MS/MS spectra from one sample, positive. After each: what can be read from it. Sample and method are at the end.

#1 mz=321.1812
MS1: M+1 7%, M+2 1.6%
321.1809 35 precursor
300.3277 2
176.1070 6 C11H14NO+
128.1073 100 C7H14NO+
110.0969 7 C7H12N+
108.0812 4 C7H10N+
93.0705 2
71.0737 5
70.0659 2
56.0503 4 C3H6N+
55.0551 3
Assignment: Ion formula probably C17H25N2O4+. This ion alone may not settle the call. Elutes at 3.1 min.

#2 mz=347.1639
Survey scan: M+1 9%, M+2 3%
347.1635 90 precursor
329.1526 14 C15H25N2O4S+ loss of H2O
315.1337 3
300.3495 6
283.1078 2
273.1267 41 C12H21N2O3S+ loss of C3H6O2
227.1216 19 C11H19N2OS+
188.0741 4 C8H14NO2S+
186.1123 2
170.0636 17 C8H12NOS+
114.0376 100 C5H8NS+
113.0299 2
112.0223 2
99.0142 5
88.0221 2
87.0269 6 C4H7S+
86.0973 6 C5H12N+
86.0066 2
84.0451 2
81.0581 22
80.0502 10 C5H6N+
73.0114 3
68.0502 2
58.9959 6 C2H3S+
Assignment: Ion C15H27N2O5S+, likely [M+H]+ of C15H26N2O5S; structure open. Elutes at 3.1 min.

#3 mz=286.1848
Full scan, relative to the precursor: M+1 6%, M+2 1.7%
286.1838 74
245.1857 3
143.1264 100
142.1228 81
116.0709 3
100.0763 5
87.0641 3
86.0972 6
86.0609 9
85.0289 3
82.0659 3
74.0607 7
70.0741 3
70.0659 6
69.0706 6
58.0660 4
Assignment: Fragments with one fitting formula: 100.0763 C5H10NO+, 86.0972 C5H12N+, 86.0609 C4H8NO+, 74.0607 C3H8NO+, 70.0659 C4H8N+, 69.0706 C5H9+. Elutes at 3.5 min.

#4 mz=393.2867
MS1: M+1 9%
393.2865 8 precursor
376.2597 100 C21H34N3O3+ loss of NH3
300.3285 4
57.0708 12 C4H9+
Assignment: Tentatively CC(C)(C)C(=O)Nc1cc(NC(=O)C(C)(C)C)cc(NC(=O)C(C)(C)C)c1 or a related isomer (C21H33N3O3, [M+NH4]+). Elutes at 2.9 min.
Chance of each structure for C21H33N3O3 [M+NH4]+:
- CC(C)(C)C(=O)Nc1cc(NC(=O)C(C)(C)C)cc(NC(=O)C(C)(C)C)c1: 41%
- CC(C)(C)C(=O)Nc1ccc(NC(=O)C(C)(C)C)c(NC(=O)C(C)(C)C)c1: 3%
- something else: 56%

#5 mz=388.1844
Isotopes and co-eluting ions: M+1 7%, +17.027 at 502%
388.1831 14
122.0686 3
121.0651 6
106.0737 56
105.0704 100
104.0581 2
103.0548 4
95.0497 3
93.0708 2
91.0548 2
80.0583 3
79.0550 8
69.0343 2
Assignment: Ion C22H27O6+, likely [M+H]+ of C22H26O6; structure open. The selected precursor is its M+1 isotope peak. Elutes at 3.0 min.

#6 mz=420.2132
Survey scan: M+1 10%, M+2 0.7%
420.2135 9 precursor
402.2030 4 C21H28N3O5+ loss of H2O
300.3602 2
255.1341 31 C12H19N2O4+
237.1231 12 C12H17N2O3+
227.1393 3
166.0865 100 C9H12NO2+
156.1022 5 C8H14NO2+
120.0812 66 C8H10N+
103.0549 9 C8H7+
86.0970 7 C5H12N+
Assignment: Ion C21H30N3O6+, likely [M+H]+ of C21H29N3O6; structure open. Elutes at 2.9 min.

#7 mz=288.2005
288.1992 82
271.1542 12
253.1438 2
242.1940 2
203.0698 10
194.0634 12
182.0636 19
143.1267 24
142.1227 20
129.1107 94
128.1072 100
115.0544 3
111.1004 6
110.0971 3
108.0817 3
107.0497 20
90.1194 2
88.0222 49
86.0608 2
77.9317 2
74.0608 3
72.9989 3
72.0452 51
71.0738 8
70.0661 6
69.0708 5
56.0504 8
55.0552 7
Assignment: Fragments with one fitting formula: 72.0452 C3H6NO+, 70.0661 C4H8N+, 69.0708 C5H9+, 56.0504 C3H6N+, 55.0552 C4H7+. The spectrum may be mixed. Elutes at 3.2 min.

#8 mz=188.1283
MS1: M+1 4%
188.1283 12 precursor
142.1229 100 C8H16NO+ loss of CH2O2
100.0762 3
86.0607 10 C4H8NO+
82.0659 4 C5H8N+
58.0661 3
Assignment: Likely 4-methyl-2-(2-oxopropylamino)pentanoic acid, CC(=O)CNC(CC(C)C)C(=O)O or a close isomer (C9H17NO3, [M+H]+). Likely class: Carboxylic acids and derivatives. Elutes at 3.6 min.
Chance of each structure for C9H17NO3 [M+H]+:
- 4-methyl-2-(2-oxopropylamino)pentanoic acid, CC(=O)CNC(CC(C)C)C(=O)O: 75%
- CC(C)CC(NC(C)C=O)C(=O)O: 6%
- something else: 19%

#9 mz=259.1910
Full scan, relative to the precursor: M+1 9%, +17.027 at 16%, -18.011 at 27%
241.1784 12
223.1696 61 C14H23O2+ loss of 2 H2O
217.1225 4
214.0947 14
205.1587 34 C14H21O+ loss of 3 H2O
187.1481 40 C14H19+ loss of H8O4
177.1637 41 C13H21+ loss of CH6O4
167.1079 6
163.1484 14 C12H19+ loss of C2H8O4
161.1327 5 C12H17+ loss of C2H10O4
153.1985 4
153.0913 6
151.1117 4
149.0966 3
145.1015 4
142.1228 100
135.1169 8 C10H15+
135.0810 4 C9H11O+
133.1010 4 C10H13+
129.0555 6 C6H9O3+
121.1013 26 C9H13+
120.0534 4
119.0858 5 C9H11+
114.0379 4
109.1019 18 C8H13+
107.0862 14 C8H11+
105.0706 8 C8H9+
95.0862 34 C7H11+
93.0707 28 C7H9+
91.0548 23 C7H7+
86.0609 5
81.0707 27 C6H9+
79.0551 28 C6H7+
69.0707 14 C5H9+
67.0551 31 C5H7+
55.0553 12 C4H7+
Assignment: Ion formula probably C14H27O4+. Elutes at 3.2 min.

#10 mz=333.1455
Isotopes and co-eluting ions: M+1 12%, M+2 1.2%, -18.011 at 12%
333.1436 4 precursor
301.1186 100 C16H17N2O4+ loss of CH4O
300.3340 8
283.1079 29 C16H15N2O3+ loss of CH6O2
255.1132 50 C15H15N2O2+ loss of C2H6O3
241.0968 8 C14H13N2O2+ loss of C3H8O3
211.0865 8 C13H11N2O+
197.0710 4
190.1231 5 C12H16NO+
188.1291 2
167.0736 3
166.0859 3
Assignment: Ion C17H21N2O5+, likely [M+H]+ of C17H20N2O5; structure open. Elutes at 3.5 min.

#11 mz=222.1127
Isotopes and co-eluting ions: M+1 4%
222.1126 17 precursor
176.1072 100 C11H14NO+ loss of CH2O2
158.0967 8 C11H12N+ loss of CH2O2 + H2O
143.0731 4
119.0733 15 C8H9N+•
118.0656 6 C8H8N+
103.0547 3
91.0549 7 C7H7+
Assignment: [M+H]+ of C12H15NO3; best candidate, uncertain: 2-(2-oxopropylamino)-3-phenylpropanoic acid, CC(=O)CNC(Cc1ccccc1)C(=O)O. Likely class: Carboxylic acids and derivatives. Elutes at 3.5 min.
Chance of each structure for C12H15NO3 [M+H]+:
- 2-(2-oxopropylamino)-3-phenylpropanoic acid, CC(=O)CNC(Cc1ccccc1)C(=O)O: 65%
- something else: 35%

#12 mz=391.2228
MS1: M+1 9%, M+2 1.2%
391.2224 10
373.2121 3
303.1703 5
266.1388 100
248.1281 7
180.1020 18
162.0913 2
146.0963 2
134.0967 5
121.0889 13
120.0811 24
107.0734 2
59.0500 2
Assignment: Ranked ion formulas (unconfirmed): C21H31N2O5+ (score 0.79, explains 100%). The first would be C21H30N2O5 as [M+H]+. Under C21H31N2O5+: main product ions: 303.1703 C17H23N2O3+, 266.1388 C14H20NO4+, 248.1281 C14H18NO3+, 180.1020 C10H14NO2+, 134.0967 C9H12N+, 120.0811 C8H10N+. Elutes at 3.4 min.

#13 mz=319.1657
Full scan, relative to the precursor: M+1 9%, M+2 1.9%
319.1653 57 precursor
302.1021 7
256.0969 4
176.1071 100 C11H14NO+
158.0966 11 C11H12N+
143.0732 7
130.0656 3
119.0733 26 C8H9N+•
118.0656 8 C8H8N+
117.0703 2
117.0579 4
116.0708 5 C5H10NO2+
105.0705 2
91.0549 12 C7H7+
70.0659 3
Assignment: Ion C17H23N2O4+, likely [M+H]+ of C17H22N2O4; structure open. Likely class: Carboxylic acids and derivatives. Elutes at 3.4 min.

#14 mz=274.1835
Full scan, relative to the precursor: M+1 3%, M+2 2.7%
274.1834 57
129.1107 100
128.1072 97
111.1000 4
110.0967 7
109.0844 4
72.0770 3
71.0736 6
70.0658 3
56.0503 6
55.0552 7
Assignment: Fragments with one fitting formula: 110.0967 C7H12N+, 56.0503 C3H6N+, 55.0552 C4H7+. Elutes at 3.3 min.

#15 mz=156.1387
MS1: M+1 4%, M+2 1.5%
156.1385 49 precursor
99.0684 8
83.0499 6 C5H7O+ loss of C4H11N
58.0660 100 C3H8N+ loss of C6H10O
55.0551 3
Assignment: Likely Triacetonamine, CC1(C)CC(=O)CC(C)(C)N1 (C9H17NO, [M+H]+). Likely class: Piperidines. Elutes at 3.4 min.
Chance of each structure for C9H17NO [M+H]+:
- Triacetonamine, CC1(C)CC(=O)CC(C)(C)N1: 85%
- something else: 15%

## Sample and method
Organism or sample type: Homo sapiens
Mass spectrometer: Thermo Q Exactive HF hybrid Orbitrap
Sample metadata: clinical group: peanut allergic; material: feces; time: infancy; chromatography: HILIC; SeQuant ZIC-pHILIC (150 x 2.1 mm,5um); allergic infant: Allergic infant
Project: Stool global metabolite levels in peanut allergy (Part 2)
